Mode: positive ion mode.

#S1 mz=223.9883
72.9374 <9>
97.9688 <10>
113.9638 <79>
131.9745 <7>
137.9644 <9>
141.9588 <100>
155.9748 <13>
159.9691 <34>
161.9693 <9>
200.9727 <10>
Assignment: Reads as inorganic or metal-containing ion. Retention time: 307 s.

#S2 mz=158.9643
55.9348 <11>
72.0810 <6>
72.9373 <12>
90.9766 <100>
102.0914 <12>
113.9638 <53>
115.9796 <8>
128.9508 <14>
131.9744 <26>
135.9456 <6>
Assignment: Reads as inorganic or metal-containing ion. Retention time: 309 s.

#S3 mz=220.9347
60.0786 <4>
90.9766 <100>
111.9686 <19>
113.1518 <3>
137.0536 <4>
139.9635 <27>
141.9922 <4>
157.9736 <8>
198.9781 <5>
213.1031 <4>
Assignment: Reads as inorganic or metal-containing ion. Retention time: 305 s.

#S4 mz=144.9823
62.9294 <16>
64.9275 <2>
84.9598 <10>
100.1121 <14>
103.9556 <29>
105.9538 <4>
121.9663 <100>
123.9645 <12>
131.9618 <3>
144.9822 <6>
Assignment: Reads as inorganic or metal-containing ion. Retention time: 302 s.

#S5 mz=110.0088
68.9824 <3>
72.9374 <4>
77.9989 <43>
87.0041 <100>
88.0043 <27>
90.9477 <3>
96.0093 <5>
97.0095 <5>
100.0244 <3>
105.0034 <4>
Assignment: Likely magnesium adduct ion: MgC3H4NO2+. Retention time: 304 s.

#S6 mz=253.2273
91.8913 <5>
109.1014 <9> [C8H13+ (loss of C7H16N2O)]
113.0713 <4> [C5H9N2O+ (loss of C10H20)]
127.0867 <6> [C6H11N2O+ (loss of C9H18)]
141.1026 <9> [C7H13N2O+ (loss of C8H16)]
155.1183 <10> [C8H15N2O+ (loss of C7H14)]
193.1954 <5> [C14H25+ (loss of CH4N2O)]
210.2222 <14> [C14H28N+ (loss of HNCO)]
211.2258 <4>
253.2273 <100> [C15H29N2O+ precursor]
Assignment: Composition C15H29N2O+; not identified further. A better scan would help confirm this. Retention time: 307 s.

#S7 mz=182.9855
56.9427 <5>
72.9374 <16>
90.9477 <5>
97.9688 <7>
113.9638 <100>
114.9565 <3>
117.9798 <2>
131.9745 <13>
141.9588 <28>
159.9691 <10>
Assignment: Reads as inorganic or metal-containing ion. Retention time: 310 s.

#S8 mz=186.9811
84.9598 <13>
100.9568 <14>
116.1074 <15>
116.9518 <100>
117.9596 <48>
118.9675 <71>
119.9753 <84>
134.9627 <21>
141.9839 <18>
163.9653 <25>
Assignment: Reads as inorganic or metal-containing ion. Retention time: 306 s.

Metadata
Sample origin: Mus sp.
MS platform: Q Exactive
Sample: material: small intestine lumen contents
Title: Mice GI lumen contents
Keywords: Metabolomics, Mice, Mice GI contents
MassIVE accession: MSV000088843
